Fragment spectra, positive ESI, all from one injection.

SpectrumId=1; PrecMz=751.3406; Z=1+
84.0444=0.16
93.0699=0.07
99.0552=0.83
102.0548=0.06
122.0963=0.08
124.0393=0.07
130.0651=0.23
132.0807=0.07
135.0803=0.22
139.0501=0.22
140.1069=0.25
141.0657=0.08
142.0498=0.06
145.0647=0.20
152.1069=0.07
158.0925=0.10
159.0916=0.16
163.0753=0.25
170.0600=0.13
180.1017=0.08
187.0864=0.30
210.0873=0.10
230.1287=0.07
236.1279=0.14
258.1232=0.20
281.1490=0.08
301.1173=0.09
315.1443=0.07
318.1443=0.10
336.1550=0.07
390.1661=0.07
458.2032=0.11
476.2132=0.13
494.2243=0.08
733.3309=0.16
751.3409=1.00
Precursor loses H2O to 733.3309. Fragments with one fitting formula: 159.0916 C10H11N2+, 158.0925 C6H12N3O2+, 142.0498 C6H8NO3+, 141.0657 C6H9N2O2+, 139.0501 C6H7N2O2+, 132.0807 C9H10N+, 130.0651 C9H8N+, 124.0393 C6H6NO2+, 122.0963 C8H12N+, 102.0548 C4H8NO2+, 99.0552 C4H7N2O+, 93.0699 C7H9+, 84.0444 C4H6NO+. No confident formula. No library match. tR 2.6 min.

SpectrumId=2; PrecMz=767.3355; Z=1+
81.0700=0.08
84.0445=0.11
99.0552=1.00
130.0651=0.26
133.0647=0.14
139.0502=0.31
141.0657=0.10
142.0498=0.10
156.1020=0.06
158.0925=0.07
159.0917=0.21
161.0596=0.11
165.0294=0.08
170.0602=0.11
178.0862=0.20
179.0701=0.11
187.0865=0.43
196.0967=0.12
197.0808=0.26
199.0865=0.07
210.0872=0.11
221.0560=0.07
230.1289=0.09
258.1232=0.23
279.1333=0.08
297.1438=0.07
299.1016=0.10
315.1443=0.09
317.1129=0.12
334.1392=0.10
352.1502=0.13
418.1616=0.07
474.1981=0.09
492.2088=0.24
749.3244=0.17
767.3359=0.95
Ion formula probably C36H47N8O11+. tR 2.6 min.
Assigned peaks: 81.0700: C6H9+ | 84.0445: C4H6NO+ | 99.0552: C4H7N2O+ | 130.0651: C9H8N+ | 133.0647: C9H9O+ | 139.0502: C6H7N2O2+ | 141.0657: C6H9N2O2+ | 142.0498: C6H8NO3+ | 156.1020: C8H14NO2+ | 158.0925: C6H12N3O2+ | 159.0917: C10H11N2+ | 161.0596: C10H9O2+ | 165.0294: C7H5N2O3+ | 170.0602: C11H8NO+ | 178.0862: C10H12NO2+ | 179.0701: C10H11O3+ | 187.0865: C11H11N2O+ | 196.0967: C10H14NO3+ | 197.0808: C10H13O4+ | 210.0872: C9H12N3O3+ | 230.1289: C13H16N3O+ | 258.1232: C14H16N3O2+ | 279.1333: C14H19N2O4+ | 297.1438: C14H21N2O5+ | 317.1129: C16H17N2O5+ | 334.1392: C16H20N3O5+ | 492.2088: C22H30N5O8+ | 749.3244: C36H45N8O10+ loss of H2O | 767.3359: C36H47N8O11+ precursor

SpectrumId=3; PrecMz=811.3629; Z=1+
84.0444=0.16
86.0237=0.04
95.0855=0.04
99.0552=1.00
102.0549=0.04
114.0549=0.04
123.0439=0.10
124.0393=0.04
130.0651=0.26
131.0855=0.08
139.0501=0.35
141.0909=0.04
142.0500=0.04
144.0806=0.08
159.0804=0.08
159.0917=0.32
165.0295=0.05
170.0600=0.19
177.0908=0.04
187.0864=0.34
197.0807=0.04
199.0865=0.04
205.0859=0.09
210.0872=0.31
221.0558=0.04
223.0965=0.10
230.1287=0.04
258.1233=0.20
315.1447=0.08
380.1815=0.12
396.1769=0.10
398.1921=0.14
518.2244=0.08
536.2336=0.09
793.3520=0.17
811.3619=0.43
Precursor loses H2O to 793.3520. Fragments with one fitting formula: 159.0917 C10H11N2+, 144.0806 C10H10N+, 139.0501 C6H7N2O2+, 131.0855 C10H11+, 130.0651 C9H8N+, 99.0552 C4H7N2O+, 84.0444 C4H6NO+. No confident formula. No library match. tR 2.8 min.

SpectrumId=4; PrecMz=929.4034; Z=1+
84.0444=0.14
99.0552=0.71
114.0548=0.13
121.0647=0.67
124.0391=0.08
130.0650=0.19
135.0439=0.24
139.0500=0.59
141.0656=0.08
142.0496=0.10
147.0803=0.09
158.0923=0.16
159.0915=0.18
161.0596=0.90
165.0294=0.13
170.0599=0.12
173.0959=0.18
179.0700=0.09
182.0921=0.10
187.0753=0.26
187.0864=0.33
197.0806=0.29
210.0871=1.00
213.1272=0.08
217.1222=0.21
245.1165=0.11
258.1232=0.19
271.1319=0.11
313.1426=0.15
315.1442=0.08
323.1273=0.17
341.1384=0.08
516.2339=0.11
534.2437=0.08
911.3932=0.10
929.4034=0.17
Ion C46H57N8O13+, likely [M+H]+ of C46H56N8O13; structure open. tR 3.8 min.
Assigned peaks: 84.0444: C4H6NO+ | 99.0552: C4H7N2O+ | 114.0548: C5H8NO2+ | 121.0647: C8H9O+ | 124.0391: C6H6NO2+ | 130.0650: C9H8N+ | 135.0439: C8H7O2+ | 139.0500: C6H7N2O2+ | 141.0656: C6H9N2O2+ | 142.0496: C6H8NO3+ | 147.0803: C10H11O+ | 158.0923: C6H12N3O2+ | 159.0915: C10H11N2+ | 161.0596: C10H9O2+ | 165.0294: C7H5N2O3+ | 170.0599: C11H8NO+ | 173.0959: C12H13O+ | 179.0700: C10H11O3+ | 182.0921: C8H12N3O2+ | 187.0753: C12H11O2+ | 187.0864: C11H11N2O+ | 197.0806: C10H13O4+ | 210.0871: C9H12N3O3+ | 213.1272: C15H17O+ | 217.1222: C14H17O2+ | 245.1165: C15H17O3+ | 258.1232: C14H16N3O2+ | 313.1426: C19H21O4+ | 911.3932: C46H55N8O12+ loss of H2O | 929.4034: C46H57N8O13+ precursor

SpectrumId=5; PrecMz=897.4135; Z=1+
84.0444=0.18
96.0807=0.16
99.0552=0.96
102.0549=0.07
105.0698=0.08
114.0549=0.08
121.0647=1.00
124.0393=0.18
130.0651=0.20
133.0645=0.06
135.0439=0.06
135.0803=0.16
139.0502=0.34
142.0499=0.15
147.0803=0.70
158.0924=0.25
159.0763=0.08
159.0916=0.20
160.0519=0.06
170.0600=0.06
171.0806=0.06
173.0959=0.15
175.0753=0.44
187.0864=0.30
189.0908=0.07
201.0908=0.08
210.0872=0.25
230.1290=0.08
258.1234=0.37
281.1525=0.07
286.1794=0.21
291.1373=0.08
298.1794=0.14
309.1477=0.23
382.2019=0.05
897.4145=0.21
Ion formula probably C46H57N8O11+. tR 3.8 min.
Assigned peaks: 84.0444: C4H6NO+ | 96.0807: C6H10N+ | 99.0552: C4H7N2O+ | 102.0549: C4H8NO2+ | 105.0698: C8H9+ | 114.0549: C5H8NO2+ | 121.0647: C8H9O+ | 124.0393: C6H6NO2+ | 130.0651: C9H8N+ | 133.0645: C9H9O+ | 135.0439: C8H7O2+ | 135.0803: C9H11O+ | 139.0502: C6H7N2O2+ | 142.0499: C6H8NO3+ | 147.0803: C10H11O+ | 158.0924: C6H12N3O2+ | 159.0763: C6H11N2O3+ | 159.0916: C10H11N2+ | 170.0600: C11H8NO+ | 171.0806: C12H11O+ | 173.0959: C12H13O+ | 175.0753: C11H11O2+ | 187.0864: C11H11N2O+ | 201.0908: C13H13O2+ | 210.0872: C9H12N3O3+ | 230.1290: C13H16N3O+ | 258.1234: C14H16N3O2+ | 286.1794: C18H24NO2+ | 298.1794: C19H24NO2+ | 309.1477: C20H21O3+ | 897.4145: C46H57N8O11+ precursor

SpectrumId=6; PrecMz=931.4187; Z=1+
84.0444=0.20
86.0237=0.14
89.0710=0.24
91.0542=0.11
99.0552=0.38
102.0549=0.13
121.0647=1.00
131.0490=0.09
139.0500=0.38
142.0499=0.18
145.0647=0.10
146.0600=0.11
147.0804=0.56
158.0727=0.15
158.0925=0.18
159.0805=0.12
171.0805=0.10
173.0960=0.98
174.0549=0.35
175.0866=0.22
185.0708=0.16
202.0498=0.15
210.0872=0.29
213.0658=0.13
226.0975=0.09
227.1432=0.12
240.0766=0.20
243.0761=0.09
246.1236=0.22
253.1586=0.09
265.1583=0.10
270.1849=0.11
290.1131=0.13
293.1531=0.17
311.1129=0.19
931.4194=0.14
Fragments with one fitting formula: 158.0925 C6H12N3O2+, 142.0499 C6H8NO3+, 139.0500 C6H7N2O2+, 102.0549 C4H8NO2+, 99.0552 C4H7N2O+, 91.0542 C7H7+, 89.0710 C3H9N2O+, 86.0237 C3H4NO2+, 84.0444 C4H6NO+. No confident formula. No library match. tR 4.0 min.

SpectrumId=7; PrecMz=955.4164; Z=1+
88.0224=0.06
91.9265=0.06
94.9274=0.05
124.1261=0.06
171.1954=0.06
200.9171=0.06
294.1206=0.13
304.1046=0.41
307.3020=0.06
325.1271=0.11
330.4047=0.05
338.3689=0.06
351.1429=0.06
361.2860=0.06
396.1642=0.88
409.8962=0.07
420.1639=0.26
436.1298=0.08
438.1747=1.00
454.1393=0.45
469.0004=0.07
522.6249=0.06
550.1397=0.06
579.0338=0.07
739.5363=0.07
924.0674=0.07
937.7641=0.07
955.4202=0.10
Ion formula probably C46H60N8NaO13+. tR 4.1 min.
Assigned peaks: 579.0338: C21H12N6NaO13+ | 955.4202: C46H60N8NaO13+ precursor

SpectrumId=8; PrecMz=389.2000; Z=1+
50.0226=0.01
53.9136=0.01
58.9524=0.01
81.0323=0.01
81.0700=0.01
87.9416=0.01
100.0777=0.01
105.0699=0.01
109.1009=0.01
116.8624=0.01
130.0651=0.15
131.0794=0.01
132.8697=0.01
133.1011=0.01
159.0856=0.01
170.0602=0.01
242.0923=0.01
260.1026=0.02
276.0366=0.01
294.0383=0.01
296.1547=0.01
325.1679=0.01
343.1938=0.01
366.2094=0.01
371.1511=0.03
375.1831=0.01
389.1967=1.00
Fragments with one fitting formula: 133.1011 C10H13+, 130.0651 C9H8N+, 109.1009 C8H13+, 105.0699 C8H9+. No confident formula. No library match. tR 4.1 min.

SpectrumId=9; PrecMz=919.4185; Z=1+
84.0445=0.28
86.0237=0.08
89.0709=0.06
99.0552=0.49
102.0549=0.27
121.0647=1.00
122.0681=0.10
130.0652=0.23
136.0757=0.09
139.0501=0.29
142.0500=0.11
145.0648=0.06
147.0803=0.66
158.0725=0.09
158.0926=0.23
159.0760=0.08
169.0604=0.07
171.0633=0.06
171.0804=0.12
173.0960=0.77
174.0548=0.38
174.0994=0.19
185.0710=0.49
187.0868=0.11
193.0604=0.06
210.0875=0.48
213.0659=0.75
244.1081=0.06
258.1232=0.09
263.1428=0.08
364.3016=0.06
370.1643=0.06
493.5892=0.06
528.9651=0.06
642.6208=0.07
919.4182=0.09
Ion formula probably C45H59N8O13+. tR 4.1 min.
Assigned peaks: 84.0445: C4H6NO+ | 86.0237: C3H4NO2+ | 89.0709: C3H9N2O+ | 99.0552: C4H7N2O+ | 102.0549: C4H8NO2+ | 121.0647: C8H9O+ | 130.0652: C9H8N+ | 136.0757: C8H10NO+ | 139.0501: C6H7N2O2+ | 142.0500: C6H8NO3+ | 145.0648: C10H9O+ | 147.0803: C10H11O+ | 158.0926: C6H12N3O2+ | 159.0760: C6H11N2O3+ | 169.0604: C7H9N2O3+ | 171.0804: C12H11O+ | 173.0960: C12H13O+ | 174.0548: C10H8NO2+ | 185.0710: C11H9N2O+ | 187.0868: C11H11N2O+ | 193.0604: C9H9N2O3+ | 210.0875: C9H12N3O3+ | 213.0659: C12H9N2O2+ | 244.1081: C13H14N3O2+ | 258.1232: C14H16N3O2+ | 263.1428: C19H19O+ | 919.4182: C45H59N8O13+ precursor

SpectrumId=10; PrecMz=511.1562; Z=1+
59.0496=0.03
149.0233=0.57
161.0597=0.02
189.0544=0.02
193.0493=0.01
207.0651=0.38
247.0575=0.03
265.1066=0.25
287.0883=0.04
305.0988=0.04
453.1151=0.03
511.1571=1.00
Tentatively CC(O)COC(=O)c1ccc(C(=O)OCC(C)OC(=O)c2ccc(C(=O)OCC(C)O)cc2)cc1 or a related isomer (C25H28O10, [M+Na]+). tR 4.1 min.
Assigned peaks: 59.0496: C3H7O+ | 149.0233: C8H5O3+ | 189.0544: C11H9O3+ | 207.0651: C11H11O4+ | 247.0575: C11H12NaO5+ | 265.1066: C14H17O5+ | 287.0883: C14H16NaO5+ | 305.0988: C14H18NaO6+ | 453.1151: C22H22NaO9+ loss of C3H6O | 511.1571: C25H28NaO10+ precursor
Possible structures for C25H28O10 [M+Na]+ (probability): 25% CC(O)COC(=O)c1ccc(C(=O)OCC(C)OC(=O)c2ccc(C(=O)OCC(C)O)cc2)cc1 | 6% CC(O)COC(=O)c1ccccc1C(=O)OCC(C)OC(=O)c1ccccc1C(=O)OCC(C)O (in silico) | 69% something else

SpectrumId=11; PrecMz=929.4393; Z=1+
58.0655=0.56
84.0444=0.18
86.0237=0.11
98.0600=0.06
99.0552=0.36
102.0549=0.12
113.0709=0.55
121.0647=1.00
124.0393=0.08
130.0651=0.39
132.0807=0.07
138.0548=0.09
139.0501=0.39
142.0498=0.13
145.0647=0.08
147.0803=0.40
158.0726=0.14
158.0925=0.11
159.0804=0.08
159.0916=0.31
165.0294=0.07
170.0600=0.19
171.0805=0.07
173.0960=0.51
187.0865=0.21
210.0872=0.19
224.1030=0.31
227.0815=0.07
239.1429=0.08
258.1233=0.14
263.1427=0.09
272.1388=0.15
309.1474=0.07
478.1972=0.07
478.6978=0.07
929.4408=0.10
Fragments with one fitting formula: 159.0916 C10H11N2+, 158.0925 C6H12N3O2+, 142.0498 C6H8NO3+, 139.0501 C6H7N2O2+, 132.0807 C9H10N+, 130.0651 C9H8N+, 113.0709 C5H9N2O+, 102.0549 C4H8NO2+, 99.0552 C4H7N2O+, 86.0237 C3H4NO2+, 84.0444 C4H6NO+, 58.0655 C3H8N+. No confident formula. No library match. tR 4.2 min.

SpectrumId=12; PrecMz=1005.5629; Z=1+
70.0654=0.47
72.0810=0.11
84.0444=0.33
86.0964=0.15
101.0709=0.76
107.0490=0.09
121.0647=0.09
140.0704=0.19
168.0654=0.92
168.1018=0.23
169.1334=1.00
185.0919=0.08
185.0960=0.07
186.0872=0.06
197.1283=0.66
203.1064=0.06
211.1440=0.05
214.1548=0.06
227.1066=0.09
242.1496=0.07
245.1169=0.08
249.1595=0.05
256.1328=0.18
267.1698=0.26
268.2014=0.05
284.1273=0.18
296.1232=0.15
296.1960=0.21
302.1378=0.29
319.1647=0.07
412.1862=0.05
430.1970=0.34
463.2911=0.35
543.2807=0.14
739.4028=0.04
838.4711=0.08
Fragments with one fitting formula: 101.0709 C4H9N2O+, 86.0964 C5H12N+, 84.0444 C4H6NO+, 72.0810 C4H10N+, 70.0654 C4H8N+. No confident formula. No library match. tR 4.2 min.

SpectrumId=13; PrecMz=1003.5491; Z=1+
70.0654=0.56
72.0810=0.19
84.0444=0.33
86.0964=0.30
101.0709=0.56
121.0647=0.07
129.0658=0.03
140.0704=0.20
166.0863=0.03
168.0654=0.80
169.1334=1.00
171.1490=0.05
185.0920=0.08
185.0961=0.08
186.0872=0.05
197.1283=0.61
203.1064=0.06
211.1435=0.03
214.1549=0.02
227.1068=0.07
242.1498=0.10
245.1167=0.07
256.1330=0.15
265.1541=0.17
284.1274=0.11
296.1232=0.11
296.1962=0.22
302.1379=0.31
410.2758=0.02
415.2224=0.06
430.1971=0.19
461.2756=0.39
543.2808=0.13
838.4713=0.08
Fragments with one fitting formula: 101.0709 C4H9N2O+, 86.0964 C5H12N+, 84.0444 C4H6NO+, 72.0810 C4H10N+, 70.0654 C4H8N+. No confident formula. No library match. tR 4.3 min.

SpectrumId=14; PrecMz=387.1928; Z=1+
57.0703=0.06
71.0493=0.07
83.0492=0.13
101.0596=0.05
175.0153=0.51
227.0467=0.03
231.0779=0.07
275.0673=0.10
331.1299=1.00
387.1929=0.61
Ion formula probably C21H27N2O5+. tR 4.8 min.
Assigned peaks: 57.0703: C4H9+ | 71.0493: C4H7O+ | 83.0492: C5H7O+ | 101.0596: C5H9O2+ | 275.0673: C13H11N2O5+ | 331.1299: C17H19N2O5+ loss of C4H8 | 387.1929: C21H27N2O5+ precursor

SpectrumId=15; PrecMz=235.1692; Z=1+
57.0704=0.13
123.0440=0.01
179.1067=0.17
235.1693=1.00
Tentatively 3,5-Ditert-butyl-4-hydroxybenzaldehyde, CC(C)(C)c1cc(C=O)cc(C(C)(C)C)c1O or a related isomer (C15H22O2, [M+H]+). tR 5.2 min.
Assigned peaks: 57.0704: C4H9+ | 123.0440: C7H7O2+ | 179.1067: C11H15O2+ loss of C4H8 | 235.1693: C15H23O2+ precursor
Possible structures for C15H22O2 [M+H]+ (probability): 44% 3,5-Ditert-butyl-4-hydroxybenzaldehyde, CC(C)(C)c1cc(C=O)cc(C(C)(C)C)c1O | 6% 3,5-Di-tert-butylsalicylaldehyde, CC(C)(C)c1cc(C=O)c(O)c(C(C)(C)C)c1 | 50% something else

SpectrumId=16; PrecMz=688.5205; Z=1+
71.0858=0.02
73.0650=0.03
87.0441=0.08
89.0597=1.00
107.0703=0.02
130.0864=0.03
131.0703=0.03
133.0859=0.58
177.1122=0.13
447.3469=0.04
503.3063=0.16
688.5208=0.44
Ion C34H74NO12+, likely [M+NH4]+ of C34H70O12; structure open. Class: Organooxygen compounds. tR 5.4 min.
Assigned peaks: 87.0441: C4H7O2+ | 89.0597: C4H9O2+ | 133.0859: C6H13O3+ | 177.1122: C8H17O4+ | 503.3063: C22H47O12+ | 688.5208: C34H74NO12+ precursor
Possible structures for C34H70O12 [M+NH4]+ (probability): 36% CCCCCCCCCCCCOCCOCCOCCOCCOCCOCCOCCOCCOCCOCCOCCO | 4% CCCCCCCCCCC(C)OCCOCCOCCOCCOCCOCCOCCOCCOCCOCCOCCO (in silico) | 60% something else

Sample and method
Sample origin: Methylobacter tundripaludum
Mass spectrometer: Q-Exactive
Preparation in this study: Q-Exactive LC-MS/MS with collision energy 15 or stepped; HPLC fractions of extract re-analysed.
Title: Methylobacter Natural Product Discovery
